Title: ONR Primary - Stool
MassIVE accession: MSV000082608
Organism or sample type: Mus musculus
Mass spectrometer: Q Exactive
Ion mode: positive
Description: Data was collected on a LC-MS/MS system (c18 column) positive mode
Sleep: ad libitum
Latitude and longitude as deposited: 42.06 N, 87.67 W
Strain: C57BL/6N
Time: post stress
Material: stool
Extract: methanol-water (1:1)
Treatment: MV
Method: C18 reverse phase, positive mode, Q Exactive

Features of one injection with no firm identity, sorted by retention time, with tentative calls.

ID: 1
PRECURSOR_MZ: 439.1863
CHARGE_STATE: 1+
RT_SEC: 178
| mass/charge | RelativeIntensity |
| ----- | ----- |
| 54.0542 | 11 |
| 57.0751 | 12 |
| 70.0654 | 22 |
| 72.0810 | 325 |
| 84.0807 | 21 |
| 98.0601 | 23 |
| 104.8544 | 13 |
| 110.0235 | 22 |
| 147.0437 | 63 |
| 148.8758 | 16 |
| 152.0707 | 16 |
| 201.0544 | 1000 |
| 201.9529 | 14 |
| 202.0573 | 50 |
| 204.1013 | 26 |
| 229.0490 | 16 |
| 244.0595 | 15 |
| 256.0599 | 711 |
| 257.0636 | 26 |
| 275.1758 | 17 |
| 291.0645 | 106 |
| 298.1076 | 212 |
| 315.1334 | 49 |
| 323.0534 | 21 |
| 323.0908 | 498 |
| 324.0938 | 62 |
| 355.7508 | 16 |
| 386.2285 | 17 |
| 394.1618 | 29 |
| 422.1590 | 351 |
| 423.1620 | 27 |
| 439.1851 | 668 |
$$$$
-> Precursor loses NH3 to 422.1590. C24H27N2O6+; most likely C24H26N2O6 as [M+H]+. No structure assigned.

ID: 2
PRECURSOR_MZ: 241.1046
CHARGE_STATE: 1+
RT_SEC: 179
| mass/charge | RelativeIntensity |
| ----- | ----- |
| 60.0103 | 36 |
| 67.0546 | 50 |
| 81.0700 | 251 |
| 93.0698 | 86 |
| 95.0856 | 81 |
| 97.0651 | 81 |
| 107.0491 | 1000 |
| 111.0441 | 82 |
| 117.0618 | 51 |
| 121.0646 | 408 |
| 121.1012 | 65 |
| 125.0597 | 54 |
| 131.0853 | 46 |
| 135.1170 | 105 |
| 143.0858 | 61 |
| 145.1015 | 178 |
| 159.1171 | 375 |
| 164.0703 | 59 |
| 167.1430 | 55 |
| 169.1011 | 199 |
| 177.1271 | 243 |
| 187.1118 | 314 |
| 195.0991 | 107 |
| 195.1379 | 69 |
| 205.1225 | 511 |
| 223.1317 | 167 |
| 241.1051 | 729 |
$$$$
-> Precursor loses CH2O2 to 195.0991. Tentative composition C10H18NaO5+. Another ion of the same compound would help confirm this.

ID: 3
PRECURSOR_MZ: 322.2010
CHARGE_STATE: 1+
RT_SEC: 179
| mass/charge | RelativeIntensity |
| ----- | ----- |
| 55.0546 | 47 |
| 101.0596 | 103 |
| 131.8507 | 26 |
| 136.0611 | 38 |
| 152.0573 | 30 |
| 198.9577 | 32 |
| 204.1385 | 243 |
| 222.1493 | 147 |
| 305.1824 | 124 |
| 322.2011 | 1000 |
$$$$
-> Tentative composition C18H28NO4+. This scan alone may not settle the call.

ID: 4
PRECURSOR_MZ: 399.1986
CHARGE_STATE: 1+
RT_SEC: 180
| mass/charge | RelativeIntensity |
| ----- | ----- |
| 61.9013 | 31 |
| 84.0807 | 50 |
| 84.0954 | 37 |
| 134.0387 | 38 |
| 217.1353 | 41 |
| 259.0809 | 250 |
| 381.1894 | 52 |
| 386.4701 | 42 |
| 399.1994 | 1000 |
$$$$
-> Precursor loses H2O to 381.1894. Fragments with one fitting formula: 84.0807 C5H10N+. Possible markers: 84.0807 (lysine or pipecolate immonium).

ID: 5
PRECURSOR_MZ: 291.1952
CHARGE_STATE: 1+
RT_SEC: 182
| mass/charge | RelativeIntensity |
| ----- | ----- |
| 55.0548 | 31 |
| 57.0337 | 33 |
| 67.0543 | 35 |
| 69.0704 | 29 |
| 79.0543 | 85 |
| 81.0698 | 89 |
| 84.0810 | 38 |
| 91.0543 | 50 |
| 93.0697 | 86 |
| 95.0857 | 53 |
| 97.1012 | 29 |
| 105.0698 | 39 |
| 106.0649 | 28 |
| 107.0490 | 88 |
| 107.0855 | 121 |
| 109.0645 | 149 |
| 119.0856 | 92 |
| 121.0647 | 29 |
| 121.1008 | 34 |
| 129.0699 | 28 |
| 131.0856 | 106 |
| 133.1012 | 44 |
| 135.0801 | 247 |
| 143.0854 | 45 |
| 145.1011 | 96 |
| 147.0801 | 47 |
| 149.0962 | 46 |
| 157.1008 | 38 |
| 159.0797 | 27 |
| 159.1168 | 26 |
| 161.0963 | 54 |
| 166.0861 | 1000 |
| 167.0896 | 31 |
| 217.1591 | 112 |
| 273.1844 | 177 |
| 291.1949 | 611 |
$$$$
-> Precursor loses H2O to 273.1844. Ion formula C18H27O3+; adduct and structure open.

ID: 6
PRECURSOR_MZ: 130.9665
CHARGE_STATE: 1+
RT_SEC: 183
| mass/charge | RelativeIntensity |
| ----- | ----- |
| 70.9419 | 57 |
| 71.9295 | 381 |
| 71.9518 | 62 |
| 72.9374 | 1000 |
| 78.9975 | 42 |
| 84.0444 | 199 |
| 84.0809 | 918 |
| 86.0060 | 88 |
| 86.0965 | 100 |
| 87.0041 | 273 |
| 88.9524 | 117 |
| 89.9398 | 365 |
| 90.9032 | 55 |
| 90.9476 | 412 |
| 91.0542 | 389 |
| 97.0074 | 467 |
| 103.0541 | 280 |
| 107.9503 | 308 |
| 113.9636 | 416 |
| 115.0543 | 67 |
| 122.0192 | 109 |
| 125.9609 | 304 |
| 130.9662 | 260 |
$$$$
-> Reads as inorganic or metal-containing ion.

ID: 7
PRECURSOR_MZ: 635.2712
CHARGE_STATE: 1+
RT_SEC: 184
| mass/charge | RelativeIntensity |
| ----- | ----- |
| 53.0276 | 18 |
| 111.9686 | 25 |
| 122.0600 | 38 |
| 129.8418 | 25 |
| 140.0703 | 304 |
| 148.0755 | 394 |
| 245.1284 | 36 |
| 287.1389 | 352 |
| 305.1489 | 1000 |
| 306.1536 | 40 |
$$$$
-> Tentative composition C31H41N2O12+. What was isolated is the M+2 isotope of that ion.

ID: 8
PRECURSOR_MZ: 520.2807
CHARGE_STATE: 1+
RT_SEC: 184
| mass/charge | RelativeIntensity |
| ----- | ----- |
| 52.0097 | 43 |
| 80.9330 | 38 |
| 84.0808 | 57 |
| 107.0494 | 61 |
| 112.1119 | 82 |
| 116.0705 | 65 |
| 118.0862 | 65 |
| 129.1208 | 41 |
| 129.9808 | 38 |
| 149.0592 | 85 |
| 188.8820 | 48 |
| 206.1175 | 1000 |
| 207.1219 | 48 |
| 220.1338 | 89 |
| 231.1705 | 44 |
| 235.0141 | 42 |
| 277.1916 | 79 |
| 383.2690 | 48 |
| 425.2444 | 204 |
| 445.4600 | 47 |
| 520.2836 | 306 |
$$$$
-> Tentative composition C30H38N3O5+. This scan alone may not settle the call.

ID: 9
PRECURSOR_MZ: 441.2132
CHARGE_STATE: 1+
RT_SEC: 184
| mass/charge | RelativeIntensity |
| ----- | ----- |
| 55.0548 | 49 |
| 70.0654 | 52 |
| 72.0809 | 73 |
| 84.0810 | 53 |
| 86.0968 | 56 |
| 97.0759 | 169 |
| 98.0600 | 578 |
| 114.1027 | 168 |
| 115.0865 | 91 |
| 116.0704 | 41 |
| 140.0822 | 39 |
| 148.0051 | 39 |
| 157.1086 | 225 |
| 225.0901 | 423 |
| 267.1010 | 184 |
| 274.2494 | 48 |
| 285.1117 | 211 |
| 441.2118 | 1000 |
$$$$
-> C23H29N4O5+; most likely C23H28N4O5 as [M+H]+. No structure assigned.
Candidates for C23H28N4O5 [M+H]+, with the chance of each: N=C(N)NCCCCNC(=O)C1c2cc(CCC(=O)O)ccc2OC1c1ccc(O)cc1 (in silico): 0.13; N=C(N)NCCCCNC(=O)C1C(c2ccc(O)cc2)C(C(=O)O)C1c1ccc(O)cc1 (in silico): 0.03; not listed: 0.84

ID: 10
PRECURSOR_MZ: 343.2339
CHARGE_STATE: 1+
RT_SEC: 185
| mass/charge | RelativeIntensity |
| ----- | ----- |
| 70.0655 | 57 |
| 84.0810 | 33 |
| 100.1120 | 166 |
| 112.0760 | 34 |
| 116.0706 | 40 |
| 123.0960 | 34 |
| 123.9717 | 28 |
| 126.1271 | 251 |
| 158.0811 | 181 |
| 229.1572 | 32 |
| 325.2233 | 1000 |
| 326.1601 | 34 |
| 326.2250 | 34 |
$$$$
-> Precursor loses H2O to 325.2233. Ranked ion formulas (unconfirmed): C16H31N4O4+ 0.88. The first would be C16H30N4O4 as [M+H]+. If C16H31N4O4+: fragments: 325.2233 C16H29N4O3+, 158.0811 C7H12NO3+, 126.1271 C8H16N+, 100.1120 C6H14N+.

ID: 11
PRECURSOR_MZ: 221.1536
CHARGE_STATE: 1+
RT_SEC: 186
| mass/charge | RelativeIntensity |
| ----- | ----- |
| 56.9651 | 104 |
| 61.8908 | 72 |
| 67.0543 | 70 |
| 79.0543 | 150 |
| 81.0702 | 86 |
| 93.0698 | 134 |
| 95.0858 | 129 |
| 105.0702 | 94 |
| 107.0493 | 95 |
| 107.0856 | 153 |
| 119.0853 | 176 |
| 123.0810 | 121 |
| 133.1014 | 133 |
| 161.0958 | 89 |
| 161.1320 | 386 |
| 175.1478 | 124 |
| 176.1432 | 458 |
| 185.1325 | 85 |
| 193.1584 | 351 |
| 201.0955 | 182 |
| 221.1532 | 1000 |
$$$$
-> Precursor loses CO to 193.1584, 2 H2O to 185.1325, CH2O2 to 175.1478, C2H4O2 to 161.1320. Ion formula C14H21O2+; adduct and structure open.

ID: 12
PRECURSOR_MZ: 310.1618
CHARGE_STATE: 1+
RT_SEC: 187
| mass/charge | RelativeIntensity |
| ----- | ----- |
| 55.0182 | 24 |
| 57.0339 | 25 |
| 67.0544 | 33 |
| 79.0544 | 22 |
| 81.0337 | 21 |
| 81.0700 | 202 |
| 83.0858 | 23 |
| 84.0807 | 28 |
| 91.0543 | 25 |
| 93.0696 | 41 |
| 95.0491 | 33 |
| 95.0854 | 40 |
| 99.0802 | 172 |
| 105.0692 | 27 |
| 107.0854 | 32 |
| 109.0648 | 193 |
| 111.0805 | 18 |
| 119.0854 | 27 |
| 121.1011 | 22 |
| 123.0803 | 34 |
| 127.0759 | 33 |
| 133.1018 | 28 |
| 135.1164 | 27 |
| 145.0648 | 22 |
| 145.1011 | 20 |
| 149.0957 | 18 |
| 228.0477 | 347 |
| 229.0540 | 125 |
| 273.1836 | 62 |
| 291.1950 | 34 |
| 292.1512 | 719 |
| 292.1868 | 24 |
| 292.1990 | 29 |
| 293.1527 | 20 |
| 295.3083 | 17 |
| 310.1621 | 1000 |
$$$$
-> Precursor loses H2O to 292.1512. C14H25NNaO5+; most likely C14H25NO5 as [M+Na]+. No structure assigned. Another ion of the same compound would help confirm this.

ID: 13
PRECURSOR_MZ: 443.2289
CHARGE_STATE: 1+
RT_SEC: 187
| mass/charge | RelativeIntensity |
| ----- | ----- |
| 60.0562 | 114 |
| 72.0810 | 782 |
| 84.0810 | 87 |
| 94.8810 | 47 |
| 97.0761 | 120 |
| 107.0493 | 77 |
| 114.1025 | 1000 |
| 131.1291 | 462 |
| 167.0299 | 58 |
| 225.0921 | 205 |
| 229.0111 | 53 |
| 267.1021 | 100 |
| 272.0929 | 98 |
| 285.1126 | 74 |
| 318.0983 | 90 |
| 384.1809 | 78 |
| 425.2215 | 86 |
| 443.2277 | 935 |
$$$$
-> Peaks explained: 131.1291 C5H15N4+, 114.1025 C5H12N3+, 97.0761 C5H9N2+, 72.0810 C4H10N+. C23H31N4O5+; most likely C23H30N4O5 as [M+H]+. No structure assigned.

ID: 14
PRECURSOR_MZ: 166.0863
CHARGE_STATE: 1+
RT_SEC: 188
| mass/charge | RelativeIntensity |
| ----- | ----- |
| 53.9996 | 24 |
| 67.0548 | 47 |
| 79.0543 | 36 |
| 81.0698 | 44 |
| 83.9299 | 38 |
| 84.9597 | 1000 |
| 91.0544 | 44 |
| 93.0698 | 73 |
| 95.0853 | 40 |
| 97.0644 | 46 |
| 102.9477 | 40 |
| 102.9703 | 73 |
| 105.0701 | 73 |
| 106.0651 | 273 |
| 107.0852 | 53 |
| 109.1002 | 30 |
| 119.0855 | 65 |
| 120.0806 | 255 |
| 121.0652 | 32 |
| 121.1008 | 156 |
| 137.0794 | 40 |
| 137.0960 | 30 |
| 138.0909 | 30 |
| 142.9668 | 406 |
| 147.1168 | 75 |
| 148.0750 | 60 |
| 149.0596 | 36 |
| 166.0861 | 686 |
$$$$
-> Precursor loses CH2O2 to 120.0806, C2H4O2 to 106.0651. Fragments: 120.0806 C8H10N+, 106.0651 C7H8N+. C9H12NO2+; most likely C9H11NO2 as [M+H]+. No structure assigned. Some main peaks are unassigned, so the spectrum may be mixed.

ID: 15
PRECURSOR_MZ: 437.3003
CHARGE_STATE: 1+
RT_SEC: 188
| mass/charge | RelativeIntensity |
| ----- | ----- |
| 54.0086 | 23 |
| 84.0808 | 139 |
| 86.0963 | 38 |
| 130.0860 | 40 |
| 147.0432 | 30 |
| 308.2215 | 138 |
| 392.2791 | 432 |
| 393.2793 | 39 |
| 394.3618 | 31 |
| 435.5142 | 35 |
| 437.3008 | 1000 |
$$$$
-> Precursor loses CH3NO to 392.2791. Fragments with one fitting formula: 130.0860 C6H12NO2+, 86.0963 C5H12N+, 84.0808 C5H10N+. Possible markers: 84.0808 (lysine or pipecolate immonium). Ranked ion formulas (unconfirmed): C24H41N2O5+ 0.62.
